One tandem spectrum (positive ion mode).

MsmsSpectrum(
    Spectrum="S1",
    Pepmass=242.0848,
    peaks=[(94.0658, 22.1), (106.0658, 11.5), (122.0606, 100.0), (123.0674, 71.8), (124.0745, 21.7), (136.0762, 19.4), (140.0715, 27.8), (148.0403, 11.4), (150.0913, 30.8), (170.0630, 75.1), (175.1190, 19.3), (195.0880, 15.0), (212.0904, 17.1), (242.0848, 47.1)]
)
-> Tentative composition C11H16NO3S+. (p = 0.52). Retention time: 165 s.

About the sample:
Sample origin: Homo sapiens
MS platform: maXis
Material: blood plasma
Method: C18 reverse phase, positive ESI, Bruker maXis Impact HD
Extract: ethanol-water (9:1)
Clinical group: AIDS
Rerun: yes
Dataset: U19 - HNRC Plasma HIV and Depression - Updated Project - ReDU
